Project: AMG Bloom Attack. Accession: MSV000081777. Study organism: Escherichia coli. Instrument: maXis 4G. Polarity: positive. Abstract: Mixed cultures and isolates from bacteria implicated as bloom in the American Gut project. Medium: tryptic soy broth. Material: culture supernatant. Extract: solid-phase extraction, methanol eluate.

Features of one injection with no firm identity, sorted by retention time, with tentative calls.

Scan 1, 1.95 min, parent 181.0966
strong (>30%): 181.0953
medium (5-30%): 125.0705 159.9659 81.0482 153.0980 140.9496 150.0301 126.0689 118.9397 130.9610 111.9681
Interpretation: Best ion formula, uncertain: C9H13N2O2+. A better scan would help confirm this.

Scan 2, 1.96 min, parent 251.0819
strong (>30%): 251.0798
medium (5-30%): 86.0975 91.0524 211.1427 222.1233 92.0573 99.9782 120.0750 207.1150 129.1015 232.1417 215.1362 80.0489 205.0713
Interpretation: Composition C10H16N2NaO2S+; not identified further. Another ion of the same compound would help confirm this.

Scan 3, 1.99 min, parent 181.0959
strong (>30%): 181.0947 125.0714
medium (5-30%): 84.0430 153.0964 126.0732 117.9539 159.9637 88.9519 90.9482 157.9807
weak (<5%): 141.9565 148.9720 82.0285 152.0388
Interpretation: Composition C9H13N2O2+; not identified further. A better scan would help confirm this.

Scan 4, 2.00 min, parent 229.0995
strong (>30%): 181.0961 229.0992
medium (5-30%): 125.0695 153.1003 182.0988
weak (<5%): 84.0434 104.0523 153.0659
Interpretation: Tentatively cyclo(methionylpropyl), CSCCC1NC(=O)C2CCCN2C1=O or a related isomer (C10H16N2O2S, [M+H]+).
Candidates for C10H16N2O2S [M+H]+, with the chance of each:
- cyclo(methionylpropyl), CSCCC1NC(=O)C2CCCN2C1=O: 0.60
- not listed: 0.40
Peaks:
- 125.0695 C6H9N2O+
- 153.1003 C8H13N2O+ (C2H4OS lost)
- 181.0961 C9H13N2O2+ (CH4S lost)
- 229.0992 C10H17N2O2S+ precursor

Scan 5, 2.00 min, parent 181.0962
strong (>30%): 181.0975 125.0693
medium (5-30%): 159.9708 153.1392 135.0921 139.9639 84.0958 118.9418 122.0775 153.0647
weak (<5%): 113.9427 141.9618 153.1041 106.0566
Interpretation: Composition C9H13N2O2+; not identified further. A better scan would help confirm this.

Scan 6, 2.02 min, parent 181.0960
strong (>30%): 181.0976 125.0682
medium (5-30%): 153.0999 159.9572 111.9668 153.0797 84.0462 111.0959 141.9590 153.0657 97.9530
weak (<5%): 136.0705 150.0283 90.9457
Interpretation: Composition C9H13N2O2+; not identified further. A better scan would help confirm this.

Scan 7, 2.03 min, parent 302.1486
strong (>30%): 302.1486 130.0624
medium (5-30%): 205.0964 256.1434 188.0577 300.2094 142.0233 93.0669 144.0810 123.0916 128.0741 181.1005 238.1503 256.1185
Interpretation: Ion C16H20N3O3+, likely [M+H]+ of C16H19N3O3; structure open. A better scan would help confirm this.
Candidates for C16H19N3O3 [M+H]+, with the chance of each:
- prolyltryptophan, O=C(O)C(Cc1c[nH]c2ccccc12)NC(=O)C1CCCN1: 0.27
- not listed: 0.73
Peaks:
- 93.0669 C2H9N2O2+
- 123.0916 C7H11N2+
- 142.0233 C4H4N3O3+
- 144.0810 C10H10N+
- 181.1005 C14H13+
- 205.0964 C11H13N2O2+ (C5H7NO lost)
- 256.1434 C15H18N3O+ (CH2O2 lost)
- 302.1486 C16H20N3O3+ precursor

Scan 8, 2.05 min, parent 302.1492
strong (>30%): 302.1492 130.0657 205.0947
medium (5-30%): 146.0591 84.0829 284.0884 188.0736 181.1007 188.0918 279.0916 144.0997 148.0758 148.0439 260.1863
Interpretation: Best ion formula, uncertain: C16H20N3O3+.
Candidates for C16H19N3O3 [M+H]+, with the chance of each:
- prolyltryptophan, O=C(O)C(Cc1c[nH]c2ccccc12)NC(=O)C1CCCN1: 0.38
- not listed: 0.62
Peaks:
- 130.0657 C9H8N+
- 146.0591 C9H8NO+
- 148.0758 C9H10NO+
- 181.1007 C14H13+
- 205.0947 C11H13N2O2+ (C5H7NO lost)
- 302.1492 C16H20N3O3+ precursor

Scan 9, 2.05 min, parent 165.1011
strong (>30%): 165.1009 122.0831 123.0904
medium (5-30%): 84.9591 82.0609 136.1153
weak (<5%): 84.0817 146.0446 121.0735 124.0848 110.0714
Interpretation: Ion C9H13N2O+, likely [M+H]+ of C9H12N2O; structure open. Likely class: Diazines.
Peaks:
- 84.0817 C5H10N+ (C4H3NO lost)
- 123.0904 C7H11N2+ (C2H2O lost)
- 165.1009 C9H13N2O+ precursor

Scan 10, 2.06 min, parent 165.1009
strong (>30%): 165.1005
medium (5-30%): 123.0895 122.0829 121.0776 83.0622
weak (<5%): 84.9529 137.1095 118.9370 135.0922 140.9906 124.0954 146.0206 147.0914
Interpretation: Composition C9H13N2O+; not identified further. A better scan would help confirm this.

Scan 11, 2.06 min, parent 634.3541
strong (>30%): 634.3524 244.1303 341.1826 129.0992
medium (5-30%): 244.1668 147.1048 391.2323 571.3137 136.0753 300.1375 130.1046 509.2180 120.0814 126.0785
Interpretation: Ion C30H48N7O8+, likely [M+H]+ of C30H47N7O8; structure open. Likely class: Carboxylic acids and derivatives. A better scan would help confirm this.
Candidates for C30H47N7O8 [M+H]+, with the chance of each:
- CC(C)C(NC(=O)C(CCCCN)NC(=O)C(N)Cc1ccc(O)cc1)C(=O)N1CCCC1C(=O)NC(CCC(N)=O)C(=O)O (in silico): 0.19
- CC(C)C(NC(=O)C(Cc1ccc(O)cc1)NC(=O)C(N)CCCCN)C(=O)N1CCCC1C(=O)NC(CCC(N)=O)C(=O)O (in silico): 0.03
- not listed: 0.78
Peaks:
- 120.0814 C8H10N+
- 136.0753 C8H10NO+
- 634.3524 C30H48N7O8+ precursor

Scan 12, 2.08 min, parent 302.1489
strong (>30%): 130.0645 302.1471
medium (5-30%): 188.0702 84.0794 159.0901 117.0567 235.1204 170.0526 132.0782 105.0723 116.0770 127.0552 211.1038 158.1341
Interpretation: Best ion formula, uncertain: C16H20N3O3+.
Peaks:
- 84.0794 C5H10N+
- 127.0552 C10H7+
- 130.0645 C9H8N+
- 159.0901 C10H11N2+
- 188.0702 C11H10NO2+
- 302.1471 C16H20N3O3+ precursor

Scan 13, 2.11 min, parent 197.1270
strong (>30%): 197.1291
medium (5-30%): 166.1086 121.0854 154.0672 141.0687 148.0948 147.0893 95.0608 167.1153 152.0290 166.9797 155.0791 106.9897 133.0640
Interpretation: Best ion formula, uncertain: C10H17N2O2+. A better scan would help confirm this.

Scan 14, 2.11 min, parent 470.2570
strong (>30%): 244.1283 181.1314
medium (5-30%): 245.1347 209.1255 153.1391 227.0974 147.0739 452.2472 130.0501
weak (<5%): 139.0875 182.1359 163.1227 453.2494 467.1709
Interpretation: Best ion formula, uncertain: C21H36N5O7+. Another ion of the same compound would help confirm this.
Peaks:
- 130.0501 C5H8NO3+
- 139.0875 C7H11N2O+
- 153.1391 C9H17N2+
- 227.0974 C5H15N4O6+
- 244.1283 C10H18N3O4+
- 452.2472 C21H34N5O6+ (H2O lost)

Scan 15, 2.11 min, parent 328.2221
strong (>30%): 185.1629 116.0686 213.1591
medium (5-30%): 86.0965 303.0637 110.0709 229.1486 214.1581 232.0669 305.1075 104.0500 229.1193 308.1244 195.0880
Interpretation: Tentatively Ile-Val-Pro, CCC(C)C(N)C(=O)NC(C(=O)N1CCCC1C(=O)O)C(C)C or a related isomer (C16H29N3O4, [M+H]+). Likely class: Carboxylic acids and derivatives.
Candidates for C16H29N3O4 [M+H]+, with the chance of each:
- Val-Leu-Pro, CC(C)CC(NC(=O)C(N)C(C)C)C(=O)N1CCCC1C(=O)O: 0.29
- Val-Ile-Pro, CCC(C)C(NC(=O)C(N)C(C)C)C(=O)N1CCCC1C(=O)O: 0.14
- Ile-Val-Pro, CCC(C)C(N)C(=O)NC(C(=O)N1CCCC1C(=O)O)C(C)C: 0.06
- Leu-Val-Pro, CC(C)CC(N)C(=O)NC(C(=O)N1CCCC1C(=O)O)C(C)C: 0.05
- not listed: 0.46
Peaks:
- 86.0965 C5H12N+
- 104.0500 C7H6N+
- 110.0709 C5H8N3+
- 185.1629 C10H21N2O+
- 213.1591 C11H21N2O2+
- 214.1581 C15H20N+
- 229.1193 C10H17N2O4+ (C6H13N lost)

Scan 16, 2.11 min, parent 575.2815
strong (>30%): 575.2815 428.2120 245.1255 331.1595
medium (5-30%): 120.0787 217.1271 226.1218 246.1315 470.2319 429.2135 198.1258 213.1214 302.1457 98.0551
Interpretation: Tentatively NC(=O)CCC(NC(=O)C1CCCN1C(=O)C1CCCN1C(=O)C(N)Cc1ccccc1)C(=O)NC(CO)C(=O)O or a related isomer (C27H38N6O8, [M+H]+). Likely class: Polypeptides.
Candidates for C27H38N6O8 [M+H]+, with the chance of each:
- NC(=O)CCC(NC(=O)C1CCCN1C(=O)C1CCCN1C(=O)C(N)Cc1ccccc1)C(=O)NC(CO)C(=O)O: 0.67
- not listed: 0.33
Peaks:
- 198.1258 C14H16N+
- 217.1271 C8H17N4O3+
- 226.1218 C15H16NO+
- 302.1457 C11H20N5O5+
- 428.2120 C18H30N5O7+
- 470.2319 C25H32N3O6+
- 575.2815 C27H39N6O8+ precursor

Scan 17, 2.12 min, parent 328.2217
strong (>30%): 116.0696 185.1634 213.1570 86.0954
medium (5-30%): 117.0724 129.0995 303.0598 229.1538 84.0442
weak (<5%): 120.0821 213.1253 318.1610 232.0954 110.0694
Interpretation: Tentatively Ile-Val-Pro, CCC(C)C(N)C(=O)NC(C(=O)N1CCCC1C(=O)O)C(C)C or a related isomer (C16H29N3O4, [M+H]+). Likely class: Carboxylic acids and derivatives.
Candidates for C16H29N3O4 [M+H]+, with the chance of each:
- Val-Leu-Pro, CC(C)CC(NC(=O)C(N)C(C)C)C(=O)N1CCCC1C(=O)O: 0.29
- Val-Ile-Pro, CCC(C)C(NC(=O)C(N)C(C)C)C(=O)N1CCCC1C(=O)O: 0.14
- Ile-Val-Pro, CCC(C)C(N)C(=O)NC(C(=O)N1CCCC1C(=O)O)C(C)C: 0.06
- Leu-Val-Pro, CC(C)CC(N)C(=O)NC(C(=O)N1CCCC1C(=O)O)C(C)C: 0.05
- not listed: 0.46
Peaks:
- 84.0442 C4H6NO+
- 86.0954 C5H12N+
- 116.0696 C5H10NO2+
- 120.0821 C8H10N+
- 185.1634 C10H21N2O+
- 213.1570 C11H21N2O2+
- 229.1538 C11H21N2O3+ (C5H9NO lost)

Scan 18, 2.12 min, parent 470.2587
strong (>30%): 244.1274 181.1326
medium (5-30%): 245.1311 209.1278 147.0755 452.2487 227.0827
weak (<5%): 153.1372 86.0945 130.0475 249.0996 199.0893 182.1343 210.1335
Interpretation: Best ion formula, uncertain: C21H36N5O7+. Another ion of the same compound would help confirm this.
Peaks:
- 147.0755 C5H11N2O3+
- 153.1372 C9H17N2+
- 181.1326 C10H17N2O+
- 209.1278 C11H17N2O2+
- 244.1274 C10H18N3O4+
- 452.2487 C21H34N5O6+ (H2O lost)

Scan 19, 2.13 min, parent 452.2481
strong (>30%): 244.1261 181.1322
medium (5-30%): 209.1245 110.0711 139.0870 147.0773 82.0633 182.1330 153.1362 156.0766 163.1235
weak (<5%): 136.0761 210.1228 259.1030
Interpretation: Best ion formula, uncertain: C21H34N5O6+.
Peaks:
- 82.0633 C5H8N+
- 110.0711 C5H8N3+
- 136.0761 C8H10NO+
- 139.0870 C7H11N2O+
- 147.0773 C5H11N2O3+
- 156.0766 C6H10N3O2+
- 163.1235 C10H15N2+
- 181.1322 C10H17N2O+
- 209.1245 C6H17N4O4+
- 210.1228 C10H16N3O2+
- 259.1030 C9H15N4O5+

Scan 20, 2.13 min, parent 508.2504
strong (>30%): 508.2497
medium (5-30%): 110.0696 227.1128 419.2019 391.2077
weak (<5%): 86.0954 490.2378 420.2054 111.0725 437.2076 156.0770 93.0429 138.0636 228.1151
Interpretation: Ion C22H34N7O7+, likely [M+H]+ of C22H33N7O7; structure open. Likely class: Polypeptides.
Candidates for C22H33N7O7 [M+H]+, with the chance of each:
- CC(C)CC(NC(=O)CNC(=O)C1CCC(=O)N1)C(=O)NC(Cc1cnc[nH]1)C(=O)NC(C)C(=O)O (in silico): 0.12
- CCC(C)C(NC(=O)CNC(=O)C1CCC(=O)N1)C(=O)NC(Cc1cnc[nH]1)C(=O)NC(C)C(=O)O (in silico): 0.07
- not listed: 0.81
Peaks:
- 86.0954 C5H12N+
- 93.0429 C5H5N2+
- 110.0696 C5H8N3+
- 156.0770 C6H10N3O2+
- 391.2077 C18H27N6O4+
- 419.2019 C19H27N6O5+ (C3H7NO2 lost)
- 490.2378 C22H32N7O6+ (H2O lost)
- 508.2497 C22H34N7O7+ precursor

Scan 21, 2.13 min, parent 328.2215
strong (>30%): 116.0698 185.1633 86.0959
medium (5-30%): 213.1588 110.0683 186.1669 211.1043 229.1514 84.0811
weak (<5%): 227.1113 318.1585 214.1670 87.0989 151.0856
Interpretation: Tentatively Leu-Val-Pro, CC(C)CC(N)C(=O)NC(C(=O)N1CCCC1C(=O)O)C(C)C or a related isomer (C16H29N3O4, [M+H]+). Likely class: Carboxylic acids and derivatives.
Candidates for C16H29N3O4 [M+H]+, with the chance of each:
- Ile-Val-Pro, CCC(C)C(N)C(=O)NC(C(=O)N1CCCC1C(=O)O)C(C)C: 0.10
- Val-Ile-Pro, CCC(C)C(NC(=O)C(N)C(C)C)C(=O)N1CCCC1C(=O)O: 0.08
- Leu-Val-Pro, CC(C)CC(N)C(=O)NC(C(=O)N1CCCC1C(=O)O)C(C)C: 0.06
- Val-Leu-Pro, CC(C)CC(NC(=O)C(N)C(C)C)C(=O)N1CCCC1C(=O)O: 0.04
- not listed: 0.72
Peaks:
- 84.0811 C5H10N+
- 86.0959 C5H12N+
- 116.0698 C5H10NO2+
- 185.1633 C10H21N2O+
- 213.1588 C11H21N2O2+

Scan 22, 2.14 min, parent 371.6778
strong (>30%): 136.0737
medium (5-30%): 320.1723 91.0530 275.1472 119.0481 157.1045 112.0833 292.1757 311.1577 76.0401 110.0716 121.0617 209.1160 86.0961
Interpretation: By mass alone: 86.0961 C5H12N+, 76.0401 C2H6NO2+. No formula scored well. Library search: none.

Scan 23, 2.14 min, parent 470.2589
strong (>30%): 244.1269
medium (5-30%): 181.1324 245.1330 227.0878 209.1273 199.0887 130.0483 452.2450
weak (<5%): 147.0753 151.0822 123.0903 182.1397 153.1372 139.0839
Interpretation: Best ion formula, uncertain: C21H36N5O7+. Another ion of the same compound would help confirm this.
Peaks:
- 147.0753 C5H11N2O3+
- 181.1324 C10H17N2O+
- 209.1273 C11H17N2O2+
- 227.0878 C6H15N2O7+
- 452.2450 C21H34N5O6+ (H2O lost)

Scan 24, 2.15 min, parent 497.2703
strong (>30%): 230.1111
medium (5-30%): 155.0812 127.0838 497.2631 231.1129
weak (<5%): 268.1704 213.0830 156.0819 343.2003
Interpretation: Tentatively CCC(C)C(NC(=O)C1CCCN1C(=O)CN)C(=O)N1CCCC1C(=O)NC(CC(N)=O)C(=O)O or a related isomer (C22H36N6O7, [M+H]+). Likely class: Polypeptides.
Candidates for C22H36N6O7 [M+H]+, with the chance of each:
- CCC(C)C(NC(=O)C1CCCN1C(=O)CN)C(=O)N1CCCC1C(=O)NC(CC(N)=O)C(=O)O: 0.30
- CC(C)CC(NC(=O)C1CCCN1C(=O)CN)C(=O)N1CCCC1C(=O)NC(CC(N)=O)C(=O)O (in silico): 0.10
- not listed: 0.60
Peaks:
- 155.0812 C7H11N2O2+

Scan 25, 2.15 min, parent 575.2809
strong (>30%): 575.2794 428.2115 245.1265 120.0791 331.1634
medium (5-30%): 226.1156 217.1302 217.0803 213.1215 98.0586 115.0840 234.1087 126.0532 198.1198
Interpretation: [M+H]+ of C27H38N6O8; probably NC(=O)CCC(NC(=O)C1CCCN1C(=O)C1CCCN1C(=O)C(N)Cc1ccccc1)C(=O)NC(CO)C(=O)O or a near isomer. Likely class: Polypeptides.
Candidates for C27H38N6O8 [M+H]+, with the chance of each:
- NC(=O)CCC(NC(=O)C1CCCN1C(=O)C1CCCN1C(=O)C(N)Cc1ccccc1)C(=O)NC(CO)C(=O)O: 0.76
- not listed: 0.24
Peaks:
- 120.0791 C8H10N+
- 217.0803 C8H13N2O5+
- 217.1302 C8H17N4O3+
- 234.1087 C8H16N3O5+
- 575.2794 C27H39N6O8+ precursor

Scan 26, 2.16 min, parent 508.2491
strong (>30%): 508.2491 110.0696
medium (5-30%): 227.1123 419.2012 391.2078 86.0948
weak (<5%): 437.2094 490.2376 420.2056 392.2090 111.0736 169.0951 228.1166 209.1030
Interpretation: Ion C22H34N7O7+, likely [M+H]+ of C22H33N7O7; structure open. Likely class: Polypeptides.
Candidates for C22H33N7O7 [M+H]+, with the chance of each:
- CC(C)CC(NC(=O)CNC(=O)C1CCC(=O)N1)C(=O)NC(Cc1cnc[nH]1)C(=O)NC(C)C(=O)O (in silico): 0.12
- CCC(C)C(NC(=O)CNC(=O)C1CCC(=O)N1)C(=O)NC(Cc1cnc[nH]1)C(=O)NC(C)C(=O)O (in silico): 0.07
- not listed: 0.81
Peaks:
- 86.0948 C5H12N+
- 110.0696 C5H8N3+
- 391.2078 C18H27N6O4+
- 419.2012 C19H27N6O5+ (C3H7NO2 lost)
- 437.2094 C19H29N6O6+ (C3H5NO lost)
- 490.2376 C22H32N7O6+ (H2O lost)
- 508.2491 C22H34N7O7+ precursor

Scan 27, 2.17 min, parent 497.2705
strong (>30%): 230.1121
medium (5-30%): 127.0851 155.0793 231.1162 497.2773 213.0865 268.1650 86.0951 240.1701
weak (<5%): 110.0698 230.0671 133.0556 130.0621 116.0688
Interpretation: Tentatively CCC(C)C(NC(=O)C1CCCN1C(=O)CN)C(=O)N1CCCC1C(=O)NC(CC(N)=O)C(=O)O or a related isomer (C22H36N6O7, [M+H]+). Likely class: Polypeptides.
Candidates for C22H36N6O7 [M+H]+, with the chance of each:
- CCC(C)C(NC(=O)C1CCCN1C(=O)CN)C(=O)N1CCCC1C(=O)NC(CC(N)=O)C(=O)O: 0.30
- CC(C)CC(NC(=O)C1CCCN1C(=O)CN)C(=O)N1CCCC1C(=O)NC(CC(N)=O)C(=O)O (in silico): 0.10
- not listed: 0.60
Peaks:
- 86.0951 C5H12N+
- 230.1121 C9H16N3O4+
- 240.1701 C12H22N3O2+
- 268.1650 C13H22N3O3+

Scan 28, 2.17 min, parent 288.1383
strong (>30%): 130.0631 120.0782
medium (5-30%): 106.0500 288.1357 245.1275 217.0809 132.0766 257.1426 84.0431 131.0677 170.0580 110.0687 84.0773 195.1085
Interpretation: Formula candidates: C12H22N3O3S+ (72% of fragment height). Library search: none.

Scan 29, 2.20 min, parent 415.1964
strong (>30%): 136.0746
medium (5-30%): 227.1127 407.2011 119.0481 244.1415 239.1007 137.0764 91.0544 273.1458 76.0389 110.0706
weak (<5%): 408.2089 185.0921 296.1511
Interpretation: By mass alone: 91.0544 C7H7+, 76.0389 C2H6NO2+. No formula scored well. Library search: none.
